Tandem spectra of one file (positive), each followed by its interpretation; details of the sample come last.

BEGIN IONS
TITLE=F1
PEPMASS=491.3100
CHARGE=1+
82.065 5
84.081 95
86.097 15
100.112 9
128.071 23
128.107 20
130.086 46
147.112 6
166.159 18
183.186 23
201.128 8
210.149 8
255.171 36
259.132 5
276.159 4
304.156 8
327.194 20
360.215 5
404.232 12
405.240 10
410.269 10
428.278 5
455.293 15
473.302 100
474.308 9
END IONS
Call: Ion formula probably C27H43N2O6+. Eluted at 4.6 min.
Peak assignments: 82.065 = C5H8N+; 84.081 = C5H10N+; 86.097 = C5H12N+; 100.112 = C6H14N+; 128.071 = C6H10NO2+; 128.107 = C7H14NO+; 130.086 = C6H12NO2+; 147.112 = C6H15N2O2+; 166.159 = C11H20N+; 183.186 = C11H23N2+; 201.128 = C14H17O+; 210.149 = C12H20NO2+; 255.171 = C13H23N2O3+; 259.132 = C16H19O3+; 276.159 = C16H22NO3+; 304.156 = C17H22NO4+ loss of C10H21NO2; 404.232 = C22H32N2O5+•; 405.240 = C22H33N2O5+ loss of C5H10O; 410.269 = C26H36NO3+ loss of CH7NO3; 428.278 = C26H38NO4+ loss of CH5NO2; 455.293 = C27H39N2O4+ loss of 2 H2O; 473.302 = C27H41N2O5+ loss of H2O

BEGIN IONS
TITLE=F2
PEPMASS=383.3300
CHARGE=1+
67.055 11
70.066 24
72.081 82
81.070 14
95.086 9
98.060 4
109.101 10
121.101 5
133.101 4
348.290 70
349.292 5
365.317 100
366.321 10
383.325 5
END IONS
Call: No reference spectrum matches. No formula scored well. Small ions: 109.101 C8H13+, 95.086 C7H11+, 81.070 C6H9+, 72.081 C4H10N+, 70.066 C4H8N+, 67.055 C5H7+. Often a marker: 70.066 (proline immonium); isomers are possible. Eluted at 4.6 min.

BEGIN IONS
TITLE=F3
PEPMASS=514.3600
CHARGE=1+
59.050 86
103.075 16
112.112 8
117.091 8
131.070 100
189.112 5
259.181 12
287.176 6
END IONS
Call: Likely formula C24H48O10 ([M+NH4]+, ion C24H52NO10+). Eluted at 4.6 min.
Ranked candidates for C24H48O10 [M+NH4]+: CC(O)COC(C)COC(C)COC(C)COC(C)COC(C)COC(C)COC(C)C(=O)O (in silico), p=0.12; CC(O)COC(C)COC(C)COC(C)COC(C)COC(C)COC(C)COCCC(=O)O, p=0.05; CC(O)COC(C)COC(C)COC(C)C(=O)OC(C)COC(C)COC(C)COC(C)CO, p=0.03; not listed, p=0.80
Peak assignments: 59.050 = C3H7O+; 103.075 = C5H11O2+; 117.091 = C6H13O2+; 131.070 = C6H11O3+; 189.112 = C9H17O4+

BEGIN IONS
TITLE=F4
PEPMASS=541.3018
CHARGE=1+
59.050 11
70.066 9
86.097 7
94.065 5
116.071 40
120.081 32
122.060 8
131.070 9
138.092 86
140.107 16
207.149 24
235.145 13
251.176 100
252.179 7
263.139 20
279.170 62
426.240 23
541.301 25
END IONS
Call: Likely formula C29H40N4O6 ([M+H]+, ion C29H41N4O6+). Eluted at 4.6 min.
Peak assignments: 59.050 = C3H7O+; 70.066 = C4H8N+; 86.097 = C5H12N+; 94.065 = C6H8N+; 116.071 = C5H10NO2+; 120.081 = C8H10N+; 122.060 = C7H8NO+; 131.070 = C6H11O3+; 138.092 = C8H12NO+; 140.107 = C8H14NO+; 207.149 = C12H19N2O+; 235.145 = C13H19N2O2+; 251.176 = C14H23N2O2+; 263.139 = C14H19N2O3+; 279.170 = C15H23N2O3+; 426.240 = C24H32N3O4+ loss of C5H9NO2; 541.301 = C29H41N4O6+ (precursor)

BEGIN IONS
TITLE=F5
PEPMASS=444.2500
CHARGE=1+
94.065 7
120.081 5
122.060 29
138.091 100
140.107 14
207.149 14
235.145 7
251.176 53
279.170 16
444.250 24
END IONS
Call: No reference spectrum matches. Formula candidates: C24H34N3O5+, score 0.36. Small ions: 140.107 C8H14NO+, 138.091 C8H12NO+, 122.060 C7H8NO+, 120.081 C8H10N+, 94.065 C6H8N+. Eluted at 4.7 min.

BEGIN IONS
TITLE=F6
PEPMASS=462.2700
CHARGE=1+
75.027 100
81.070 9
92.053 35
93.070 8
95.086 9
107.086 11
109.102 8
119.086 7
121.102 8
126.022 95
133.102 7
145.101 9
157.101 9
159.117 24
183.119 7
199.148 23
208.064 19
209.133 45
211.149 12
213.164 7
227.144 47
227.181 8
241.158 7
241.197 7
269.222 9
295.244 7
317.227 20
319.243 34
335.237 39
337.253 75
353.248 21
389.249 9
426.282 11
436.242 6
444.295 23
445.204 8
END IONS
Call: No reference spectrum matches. No formula scored well. Small ions: 159.117 C12H15+, 157.101 C12H13+, 145.101 C11H13+, 133.102 C10H13+, 121.102 C9H13+, 119.086 C9H11+, 109.102 C8H13+, 107.086 C8H11+, 95.086 C7H11+, 93.070 C7H9+, 81.070 C6H9+. Eluted at 4.7 min.

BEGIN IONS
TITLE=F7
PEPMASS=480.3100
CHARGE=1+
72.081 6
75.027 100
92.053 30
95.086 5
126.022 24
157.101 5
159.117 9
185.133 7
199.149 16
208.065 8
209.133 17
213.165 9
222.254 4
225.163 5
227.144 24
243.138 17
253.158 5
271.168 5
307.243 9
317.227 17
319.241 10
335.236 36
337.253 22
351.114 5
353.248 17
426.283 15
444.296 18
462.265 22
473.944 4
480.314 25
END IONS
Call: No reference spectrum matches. No formula scored well. Small ions: 159.117 C12H15+, 95.086 C7H11+, 72.081 C4H10N+. Eluted at 4.8 min.

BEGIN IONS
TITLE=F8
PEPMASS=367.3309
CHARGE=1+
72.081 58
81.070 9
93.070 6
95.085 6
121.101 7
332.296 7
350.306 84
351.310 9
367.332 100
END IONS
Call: Tentatively the lipid FA 18:2;O amide of putrescine (C22H42N2O2, [M+H]+). Eluted at 4.8 min.
Peak assignments: 72.081 = C4H10N+; 81.070 = C6H9+; 93.070 = C7H9+; 95.085 = C7H11+; 121.101 = C9H13+; 332.296 = C22H38NO+ loss of H2O + NH3; 350.306 = C22H40NO2+ loss of NH3; 367.332 = C22H43N2O2+ (precursor)

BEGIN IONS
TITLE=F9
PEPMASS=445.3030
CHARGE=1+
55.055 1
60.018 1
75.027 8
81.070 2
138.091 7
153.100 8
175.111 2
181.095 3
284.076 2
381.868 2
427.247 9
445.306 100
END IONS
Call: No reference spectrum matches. No formula scored well. Small ions: 138.091 C8H12NO+, 81.070 C6H9+, 55.055 C4H7+. Eluted at 4.8 min.

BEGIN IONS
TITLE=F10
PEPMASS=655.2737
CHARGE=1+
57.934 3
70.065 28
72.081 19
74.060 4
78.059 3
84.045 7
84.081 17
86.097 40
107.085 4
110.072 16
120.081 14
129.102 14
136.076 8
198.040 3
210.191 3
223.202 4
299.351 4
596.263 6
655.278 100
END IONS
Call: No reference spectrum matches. No formula scored well. Small ions: 136.076 C8H10NO+, 120.081 C8H10N+, 110.072 C5H8N3+, 107.085 C8H11+, 86.097 C5H12N+, 84.081 C5H10N+, 84.045 C4H6NO+, 74.060 C3H8NO+, 72.081 C4H10N+, 70.065 C4H8N+. Often a marker: 136.076 (tyrosine immonium), 120.081 (phenylalanine immonium), 110.072 (histidine immonium); isomers are possible. Eluted at 4.8 min.

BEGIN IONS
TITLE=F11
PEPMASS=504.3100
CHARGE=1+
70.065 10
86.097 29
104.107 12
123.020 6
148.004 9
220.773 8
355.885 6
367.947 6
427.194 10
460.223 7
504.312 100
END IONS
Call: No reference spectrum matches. No formula scored well. Small ions: 104.107 C5H14NO+, 86.097 C5H12N+, 70.065 C4H8N+. Often a marker: 104.107 (choline), 86.097 (leucine or isoleucine immonium), 70.065 (proline immonium); isomers are possible. Eluted at 4.8 min.

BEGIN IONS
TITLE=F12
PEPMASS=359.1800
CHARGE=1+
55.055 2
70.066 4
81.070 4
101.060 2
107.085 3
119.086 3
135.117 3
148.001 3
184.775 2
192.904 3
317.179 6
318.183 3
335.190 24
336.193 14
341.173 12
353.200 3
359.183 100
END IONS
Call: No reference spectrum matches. No formula scored well. Small ions: 135.117 C10H15+, 119.086 C9H11+, 107.085 C8H11+, 101.060 C5H9O2+, 81.070 C6H9+, 70.066 C4H8N+, 55.055 C4H7+. Often a marker: 70.066 (proline immonium); isomers are possible. Eluted at 4.9 min.

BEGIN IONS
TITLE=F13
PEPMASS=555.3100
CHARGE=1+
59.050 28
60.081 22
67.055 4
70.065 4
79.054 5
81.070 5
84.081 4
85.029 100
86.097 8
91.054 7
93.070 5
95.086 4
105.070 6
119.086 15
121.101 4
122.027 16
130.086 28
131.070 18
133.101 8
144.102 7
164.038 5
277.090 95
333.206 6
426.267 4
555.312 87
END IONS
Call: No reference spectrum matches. Formula candidates: C28H47N2O7S+, score 0.58. If C28H47N2O7S+: fragment formulas: 426.267 C23H40NO4S+, 333.206 C20H29O4+, 277.090 C15H17O3S+, 164.038 C5H10NO3S+, 144.102 C7H14NO2+, 133.101 C10H13+, 131.070 C6H11O3+, 130.086 C6H12NO2+, 122.027 C3H8NO2S+, 121.101 C9H13+, 119.086 C9H11+, 105.070 C8H9+, 95.086 C7H11+, 93.070 C7H9+, 91.054 C7H7+, 86.097 C5H12N+, 85.029 C4H5O2+, 84.081 C5H10N+, 81.070 C6H9+, 79.054 C6H7+, 70.065 C4H8N+, 67.055 C5H7+, 60.081 C3H10N+, 59.050 C3H7O+. Eluted at 4.9 min.

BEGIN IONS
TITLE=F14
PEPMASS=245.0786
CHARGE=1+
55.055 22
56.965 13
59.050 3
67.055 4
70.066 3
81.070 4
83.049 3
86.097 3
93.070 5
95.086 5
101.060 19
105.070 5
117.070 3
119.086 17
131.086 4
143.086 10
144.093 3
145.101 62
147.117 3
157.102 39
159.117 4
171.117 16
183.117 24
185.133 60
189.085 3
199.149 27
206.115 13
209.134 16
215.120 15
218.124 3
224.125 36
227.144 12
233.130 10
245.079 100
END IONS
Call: Ion formula probably C12H14NaO4+. Eluted at 4.9 min.

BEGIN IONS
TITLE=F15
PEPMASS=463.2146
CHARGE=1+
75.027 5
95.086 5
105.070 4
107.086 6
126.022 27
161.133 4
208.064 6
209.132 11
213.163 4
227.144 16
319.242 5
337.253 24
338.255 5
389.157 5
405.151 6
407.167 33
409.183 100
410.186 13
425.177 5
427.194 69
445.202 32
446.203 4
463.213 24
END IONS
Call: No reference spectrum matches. No formula scored well. Neutral losses: 2 H2O to 427.194, 3 H2O to 409.183. Small ions: 107.086 C8H11+, 95.086 C7H11+. Eluted at 4.9 min.

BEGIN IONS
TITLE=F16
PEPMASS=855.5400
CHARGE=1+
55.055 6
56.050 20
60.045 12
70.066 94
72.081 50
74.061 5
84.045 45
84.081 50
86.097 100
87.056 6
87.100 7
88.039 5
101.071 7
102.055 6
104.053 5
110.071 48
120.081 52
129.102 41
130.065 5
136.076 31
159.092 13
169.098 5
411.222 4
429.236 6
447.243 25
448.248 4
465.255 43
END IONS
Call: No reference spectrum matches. No formula scored well. Small ions: 159.092 C10H11N2+, 136.076 C8H10NO+, 120.081 C8H10N+, 110.071 C5H8N3+, 102.055 C4H8NO2+, 101.071 C4H9N2O+, 88.039 C3H6NO2+, 87.056 C3H7N2O+, 86.097 C5H12N+, 84.081 C5H10N+, 84.045 C4H6NO+, 74.061 C3H8NO+, 72.081 C4H10N+, 70.066 C4H8N+, 60.045 C2H6NO+, 56.050 C3H6N+, 55.055 C4H7+. Often a marker: 136.076 (tyrosine immonium), 120.081 (phenylalanine immonium), 110.071 (histidine immonium); isomers are possible. Eluted at 4.9 min.

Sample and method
Sample origin: Mus musculus
Mass spectrometer: Q Exactive
Extract: methanol-water (1:1)
Method: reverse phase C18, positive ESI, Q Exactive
Project: ABX 3D Mouse Plates 1-16
Repository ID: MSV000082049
